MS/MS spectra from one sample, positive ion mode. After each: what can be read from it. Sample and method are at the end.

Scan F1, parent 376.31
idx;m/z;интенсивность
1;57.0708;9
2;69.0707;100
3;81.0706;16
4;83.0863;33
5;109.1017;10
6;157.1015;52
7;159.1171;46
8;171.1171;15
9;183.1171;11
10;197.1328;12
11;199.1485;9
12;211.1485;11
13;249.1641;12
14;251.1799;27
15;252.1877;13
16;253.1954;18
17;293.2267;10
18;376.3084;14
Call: Fragments with one fitting formula: 171.1171 C13H15+, 159.1171 C12H15+, 157.1015 C12H13+, 109.1017 C8H13+, 83.0863 C6H11+, 81.0706 C6H9+, 69.0707 C5H9+, 57.0708 C4H9+. No formula scored well. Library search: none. Retention time: 56.4 min.

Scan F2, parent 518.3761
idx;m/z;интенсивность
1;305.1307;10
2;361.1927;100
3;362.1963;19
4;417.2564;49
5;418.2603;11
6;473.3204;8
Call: No formula scored well. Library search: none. Retention time: 56.4 min.

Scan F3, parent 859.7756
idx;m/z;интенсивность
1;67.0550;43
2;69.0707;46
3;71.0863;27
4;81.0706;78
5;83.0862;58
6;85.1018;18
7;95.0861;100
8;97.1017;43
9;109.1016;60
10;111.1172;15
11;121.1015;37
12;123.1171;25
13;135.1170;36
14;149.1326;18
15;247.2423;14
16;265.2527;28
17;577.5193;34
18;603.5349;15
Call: Fragments with one fitting formula: 123.1171 C9H15+, 121.1015 C9H13+, 111.1172 C8H15+, 109.1016 C8H13+, 97.1017 C7H13+, 95.0861 C7H11+, 85.1018 C6H13+, 83.0862 C6H11+, 81.0706 C6H9+, 71.0863 C5H11+, 69.0707 C5H9+, 67.0550 C5H7+. No formula scored well. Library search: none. Retention time: 56.5 min.

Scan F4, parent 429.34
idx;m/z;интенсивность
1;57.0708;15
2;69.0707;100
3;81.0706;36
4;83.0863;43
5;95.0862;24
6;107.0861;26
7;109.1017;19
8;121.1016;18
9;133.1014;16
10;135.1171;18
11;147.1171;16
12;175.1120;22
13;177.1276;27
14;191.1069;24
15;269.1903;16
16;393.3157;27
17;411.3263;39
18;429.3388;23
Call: Fragments with one fitting formula: 147.1171 C11H15+, 133.1014 C10H13+, 121.1016 C9H13+, 109.1017 C8H13+, 107.0861 C8H11+, 95.0862 C7H11+, 83.0863 C6H11+, 81.0706 C6H9+, 69.0707 C5H9+, 57.0708 C4H9+. No formula scored well. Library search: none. Retention time: 56.5 min.

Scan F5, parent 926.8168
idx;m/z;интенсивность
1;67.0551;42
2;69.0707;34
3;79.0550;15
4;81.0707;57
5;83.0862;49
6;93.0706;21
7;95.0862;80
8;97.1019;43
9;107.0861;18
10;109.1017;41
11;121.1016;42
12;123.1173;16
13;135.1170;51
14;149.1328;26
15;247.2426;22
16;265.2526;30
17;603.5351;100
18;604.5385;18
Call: Fragments with one fitting formula: 123.1173 C9H15+, 121.1016 C9H13+, 109.1017 C8H13+, 107.0861 C8H11+, 97.1019 C7H13+, 95.0862 C7H11+, 93.0706 C7H9+, 83.0862 C6H11+, 81.0707 C6H9+, 79.0550 C6H7+, 69.0707 C5H9+, 67.0551 C5H7+. No formula scored well. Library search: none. Retention time: 56.5 min.

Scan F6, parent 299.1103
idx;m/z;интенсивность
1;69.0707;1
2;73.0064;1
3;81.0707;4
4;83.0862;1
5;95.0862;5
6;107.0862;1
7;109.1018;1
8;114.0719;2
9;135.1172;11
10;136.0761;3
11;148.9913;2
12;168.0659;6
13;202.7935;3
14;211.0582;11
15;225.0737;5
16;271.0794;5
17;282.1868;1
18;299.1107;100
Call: Fragments with one fitting formula: 136.0761 C8H10NO+, 109.1018 C8H13+, 107.0862 C8H11+, 95.0862 C7H11+, 83.0862 C6H11+, 81.0707 C6H9+, 69.0707 C5H9+. Often a marker: 136.0761 (tyrosine immonium); isomers are possible. No formula scored well. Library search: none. Retention time: 56.5 min.

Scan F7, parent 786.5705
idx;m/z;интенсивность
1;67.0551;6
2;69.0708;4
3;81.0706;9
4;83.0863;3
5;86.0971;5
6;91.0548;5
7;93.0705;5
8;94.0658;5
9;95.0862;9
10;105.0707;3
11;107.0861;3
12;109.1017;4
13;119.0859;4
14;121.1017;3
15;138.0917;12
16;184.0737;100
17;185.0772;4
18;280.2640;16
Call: Fragments with one fitting formula: 95.0862 C7H11+, 94.0658 C6H8N+, 86.0971 C5H12N+, 81.0706 C6H9+, 67.0551 C5H7+. No formula scored well. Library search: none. Retention time: 56.6 min.

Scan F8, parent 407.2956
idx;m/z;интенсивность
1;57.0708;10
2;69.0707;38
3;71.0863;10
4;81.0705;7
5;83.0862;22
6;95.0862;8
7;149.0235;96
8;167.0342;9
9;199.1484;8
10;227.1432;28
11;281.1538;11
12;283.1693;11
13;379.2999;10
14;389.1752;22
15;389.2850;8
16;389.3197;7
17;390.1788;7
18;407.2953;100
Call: Fragments with one fitting formula: 95.0862 C7H11+, 83.0862 C6H11+, 81.0705 C6H9+, 71.0863 C5H11+, 69.0707 C5H9+, 57.0708 C4H9+. No formula scored well. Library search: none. Retention time: 56.6 min.

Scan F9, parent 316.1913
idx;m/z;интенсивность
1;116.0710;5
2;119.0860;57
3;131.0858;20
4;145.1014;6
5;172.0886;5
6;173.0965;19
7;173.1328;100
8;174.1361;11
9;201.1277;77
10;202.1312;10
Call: Fragments with one fitting formula: 173.1328 C13H17+, 145.1014 C11H13+, 131.0858 C10H11+, 119.0860 C9H11+, 116.0710 C5H10NO2+. No formula scored well. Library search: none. Retention time: 56.6 min.

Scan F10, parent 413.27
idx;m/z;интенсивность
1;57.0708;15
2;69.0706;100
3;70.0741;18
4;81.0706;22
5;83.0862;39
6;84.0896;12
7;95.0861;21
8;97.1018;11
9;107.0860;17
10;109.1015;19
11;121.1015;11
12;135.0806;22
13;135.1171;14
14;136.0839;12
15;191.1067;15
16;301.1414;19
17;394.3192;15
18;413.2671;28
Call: Fragments with one fitting formula: 121.1015 C9H13+, 109.1015 C8H13+, 107.0860 C8H11+, 97.1018 C7H13+, 95.0861 C7H11+, 83.0862 C6H11+, 81.0706 C6H9+, 69.0706 C5H9+, 57.0708 C4H9+. No formula scored well. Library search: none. Retention time: 56.6 min.

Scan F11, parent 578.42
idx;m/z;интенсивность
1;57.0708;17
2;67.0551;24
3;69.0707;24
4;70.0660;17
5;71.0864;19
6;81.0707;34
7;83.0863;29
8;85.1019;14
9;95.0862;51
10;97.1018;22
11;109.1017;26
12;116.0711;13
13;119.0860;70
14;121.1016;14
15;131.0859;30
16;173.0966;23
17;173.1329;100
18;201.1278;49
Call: Fragments with one fitting formula: 173.1329 C13H17+, 131.0859 C10H11+, 121.1016 C9H13+, 119.0860 C9H11+, 116.0711 C5H10NO2+, 109.1017 C8H13+, 97.1018 C7H13+, 95.0862 C7H11+, 85.1019 C6H13+, 83.0863 C6H11+, 81.0707 C6H9+, 71.0864 C5H11+, 70.0660 C4H8N+, 69.0707 C5H9+, 67.0551 C5H7+, 57.0708 C4H9+. Often a marker: 70.0660 (proline immonium); isomers are possible. No formula scored well. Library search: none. Retention time: 56.6 min.

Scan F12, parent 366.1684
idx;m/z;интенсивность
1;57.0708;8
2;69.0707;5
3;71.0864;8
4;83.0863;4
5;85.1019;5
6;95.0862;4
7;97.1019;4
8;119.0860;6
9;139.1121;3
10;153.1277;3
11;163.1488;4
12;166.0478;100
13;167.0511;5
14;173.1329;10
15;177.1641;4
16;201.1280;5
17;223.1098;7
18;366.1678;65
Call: Fragments with one fitting formula: 173.1329 C13H17+, 119.0860 C9H11+, 71.0864 C5H11+, 57.0708 C4H9+. No formula scored well. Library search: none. Retention time: 56.6 min.

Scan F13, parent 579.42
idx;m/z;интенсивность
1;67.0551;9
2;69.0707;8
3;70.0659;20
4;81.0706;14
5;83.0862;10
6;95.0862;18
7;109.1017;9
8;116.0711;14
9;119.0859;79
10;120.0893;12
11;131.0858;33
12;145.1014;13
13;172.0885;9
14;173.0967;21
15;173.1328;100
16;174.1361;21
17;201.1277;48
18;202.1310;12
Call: Fragments with one fitting formula: 173.1328 C13H17+, 145.1014 C11H13+, 131.0858 C10H11+, 119.0859 C9H11+, 116.0711 C5H10NO2+, 109.1017 C8H13+, 95.0862 C7H11+, 83.0862 C6H11+, 81.0706 C6H9+, 70.0659 C4H8N+, 69.0707 C5H9+, 67.0551 C5H7+. Often a marker: 70.0659 (proline immonium); isomers are possible. No formula scored well. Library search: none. Retention time: 56.6 min.

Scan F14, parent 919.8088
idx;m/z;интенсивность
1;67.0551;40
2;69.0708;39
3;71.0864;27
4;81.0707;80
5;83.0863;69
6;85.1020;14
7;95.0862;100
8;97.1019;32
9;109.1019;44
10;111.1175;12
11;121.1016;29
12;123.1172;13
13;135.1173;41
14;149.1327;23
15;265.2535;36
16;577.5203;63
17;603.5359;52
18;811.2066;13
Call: Fragments with one fitting formula: 123.1172 C9H15+, 121.1016 C9H13+, 111.1175 C8H15+, 109.1019 C8H13+, 97.1019 C7H13+, 95.0862 C7H11+, 85.1020 C6H13+, 83.0863 C6H11+, 81.0707 C6H9+, 71.0864 C5H11+, 69.0708 C5H9+, 67.0551 C5H7+. No formula scored well. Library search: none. Retention time: 56.6 min.

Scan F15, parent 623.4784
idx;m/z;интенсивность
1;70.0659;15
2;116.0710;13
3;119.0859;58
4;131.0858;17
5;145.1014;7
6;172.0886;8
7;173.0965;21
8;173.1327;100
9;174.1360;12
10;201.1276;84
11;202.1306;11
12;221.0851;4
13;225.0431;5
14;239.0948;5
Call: Fragments with one fitting formula: 173.1327 C13H17+, 145.1014 C11H13+, 131.0858 C10H11+, 119.0859 C9H11+, 116.0710 C5H10NO2+, 70.0659 C4H8N+. No formula scored well. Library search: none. Retention time: 56.6 min.

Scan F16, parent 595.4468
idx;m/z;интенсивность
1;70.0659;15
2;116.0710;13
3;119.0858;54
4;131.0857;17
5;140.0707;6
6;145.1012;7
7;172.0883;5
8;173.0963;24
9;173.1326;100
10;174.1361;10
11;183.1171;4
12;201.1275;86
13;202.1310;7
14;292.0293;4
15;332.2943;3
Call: Fragments with one fitting formula: 173.1326 C13H17+, 145.1012 C11H13+, 131.0857 C10H11+, 119.0858 C9H11+, 116.0710 C5H10NO2+, 70.0659 C4H8N+. No formula scored well. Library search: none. Retention time: 56.7 min.

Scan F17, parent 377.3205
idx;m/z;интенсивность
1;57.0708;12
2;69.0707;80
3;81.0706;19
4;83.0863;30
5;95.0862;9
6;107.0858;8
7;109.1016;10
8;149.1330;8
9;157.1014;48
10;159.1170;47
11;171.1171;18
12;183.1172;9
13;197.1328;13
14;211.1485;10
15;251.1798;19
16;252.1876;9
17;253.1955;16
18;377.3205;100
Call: Fragments with one fitting formula: 171.1171 C13H15+, 159.1170 C12H15+, 157.1014 C12H13+, 109.1016 C8H13+, 107.0858 C8H11+, 95.0862 C7H11+, 83.0863 C6H11+, 81.0706 C6H9+, 69.0707 C5H9+, 57.0708 C4H9+. No formula scored well. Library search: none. Retention time: 56.7 min.

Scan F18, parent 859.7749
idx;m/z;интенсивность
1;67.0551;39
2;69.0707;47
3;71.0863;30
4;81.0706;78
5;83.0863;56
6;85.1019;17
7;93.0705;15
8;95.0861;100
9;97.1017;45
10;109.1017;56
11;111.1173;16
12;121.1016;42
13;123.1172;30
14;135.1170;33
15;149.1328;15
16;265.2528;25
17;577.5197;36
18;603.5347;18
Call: Fragments with one fitting formula: 123.1172 C9H15+, 121.1016 C9H13+, 111.1173 C8H15+, 109.1017 C8H13+, 97.1017 C7H13+, 95.0861 C7H11+, 93.0705 C7H9+, 85.1019 C6H13+, 83.0863 C6H11+, 81.0706 C6H9+, 71.0863 C5H11+, 69.0707 C5H9+, 67.0551 C5H7+. No formula scored well. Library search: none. Retention time: 56.8 min.

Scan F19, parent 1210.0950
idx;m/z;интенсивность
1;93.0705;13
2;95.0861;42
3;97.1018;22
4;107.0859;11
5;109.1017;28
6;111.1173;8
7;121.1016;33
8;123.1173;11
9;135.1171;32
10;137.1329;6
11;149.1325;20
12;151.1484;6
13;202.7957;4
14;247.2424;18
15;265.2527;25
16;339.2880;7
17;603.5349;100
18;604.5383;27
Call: Fragments with one fitting formula: 151.1484 C11H19+, 137.1329 C10H17+, 123.1173 C9H15+, 121.1016 C9H13+, 111.1173 C8H15+, 109.1017 C8H13+, 107.0859 C8H11+, 97.1018 C7H13+, 95.0861 C7H11+, 93.0705 C7H9+. No formula scored well. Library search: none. Retention time: 56.9 min.

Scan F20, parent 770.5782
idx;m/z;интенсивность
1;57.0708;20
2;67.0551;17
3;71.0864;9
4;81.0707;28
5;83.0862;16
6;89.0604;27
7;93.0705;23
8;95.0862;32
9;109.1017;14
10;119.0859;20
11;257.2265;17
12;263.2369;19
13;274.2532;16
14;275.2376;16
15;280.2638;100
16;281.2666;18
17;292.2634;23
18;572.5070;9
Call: Fragments with one fitting formula: 119.0859 C9H11+, 109.1017 C8H13+, 95.0862 C7H11+, 93.0705 C7H9+, 89.0604 C4H9O2+, 83.0862 C6H11+, 81.0707 C6H9+, 71.0864 C5H11+, 67.0551 C5H7+, 57.0708 C4H9+. Often a marker: 89.0604 (polyethylene glycol unit); isomers are possible. No formula scored well. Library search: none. Retention time: 56.9 min.

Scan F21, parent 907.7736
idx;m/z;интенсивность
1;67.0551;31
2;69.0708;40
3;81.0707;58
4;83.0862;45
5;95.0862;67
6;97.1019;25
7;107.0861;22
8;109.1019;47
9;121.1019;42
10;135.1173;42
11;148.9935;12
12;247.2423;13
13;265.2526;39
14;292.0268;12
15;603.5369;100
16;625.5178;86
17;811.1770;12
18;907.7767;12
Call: Fragments with one fitting formula: 121.1019 C9H13+, 109.1019 C8H13+, 107.0861 C8H11+, 97.1019 C7H13+, 95.0862 C7H11+, 83.0862 C6H11+, 81.0707 C6H9+, 69.0708 C5H9+, 67.0551 C5H7+. No formula scored well. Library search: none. Retention time: 57.0 min.

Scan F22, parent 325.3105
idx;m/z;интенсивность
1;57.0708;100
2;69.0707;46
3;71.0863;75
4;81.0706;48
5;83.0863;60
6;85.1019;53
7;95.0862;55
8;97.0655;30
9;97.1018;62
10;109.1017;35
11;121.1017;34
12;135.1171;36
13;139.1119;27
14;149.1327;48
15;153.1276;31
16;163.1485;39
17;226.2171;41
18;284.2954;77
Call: Fragments with one fitting formula: 121.1017 C9H13+, 109.1017 C8H13+, 97.1018 C7H13+, 97.0655 C6H9O+, 95.0862 C7H11+, 85.1019 C6H13+, 83.0863 C6H11+, 81.0706 C6H9+, 71.0863 C5H11+, 69.0707 C5H9+, 57.0708 C4H9+. No formula scored well. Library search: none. Retention time: 57.0 min.

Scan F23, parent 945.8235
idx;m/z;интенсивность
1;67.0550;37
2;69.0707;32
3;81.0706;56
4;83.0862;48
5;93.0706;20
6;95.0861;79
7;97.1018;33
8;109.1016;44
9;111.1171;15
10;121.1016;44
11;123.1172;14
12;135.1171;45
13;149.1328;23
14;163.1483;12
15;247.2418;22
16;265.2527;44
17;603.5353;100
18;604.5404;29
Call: Fragments with one fitting formula: 163.1483 C12H19+, 123.1172 C9H15+, 121.1016 C9H13+, 111.1171 C8H15+, 109.1016 C8H13+, 97.1018 C7H13+, 95.0861 C7H11+, 93.0706 C7H9+, 83.0862 C6H11+, 81.0706 C6H9+, 69.0707 C5H9+, 67.0550 C5H7+. No formula scored well. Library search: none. Retention time: 57.0 min.

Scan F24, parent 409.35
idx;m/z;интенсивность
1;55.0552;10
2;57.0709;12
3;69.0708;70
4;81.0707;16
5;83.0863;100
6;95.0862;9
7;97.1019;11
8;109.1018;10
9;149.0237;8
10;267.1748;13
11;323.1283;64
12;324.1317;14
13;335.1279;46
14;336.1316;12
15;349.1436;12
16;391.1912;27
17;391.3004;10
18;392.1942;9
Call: Fragments with one fitting formula: 109.1018 C8H13+, 97.1019 C7H13+, 95.0862 C7H11+, 83.0863 C6H11+, 81.0707 C6H9+, 69.0708 C5H9+. No formula scored well. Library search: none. Retention time: 57.1 min.

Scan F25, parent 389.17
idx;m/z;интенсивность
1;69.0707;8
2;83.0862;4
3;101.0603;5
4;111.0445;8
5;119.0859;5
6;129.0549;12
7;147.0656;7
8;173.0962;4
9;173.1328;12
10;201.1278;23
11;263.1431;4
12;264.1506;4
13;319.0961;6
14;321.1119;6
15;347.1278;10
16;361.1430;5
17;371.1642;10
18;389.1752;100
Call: Fragments with one fitting formula: 173.1328 C13H17+, 129.0549 C6H9O3+, 119.0859 C9H11+, 111.0445 C6H7O2+, 101.0603 C5H9O2+, 83.0862 C6H11+, 69.0707 C5H9+. No formula scored well. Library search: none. Retention time: 57.1 min.

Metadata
Organism or sample type: Aspergillus aculeatus
Acquired on: Q Exactive
Data set: FAC-MS A terreus
Tags: FAC-MS
Accession: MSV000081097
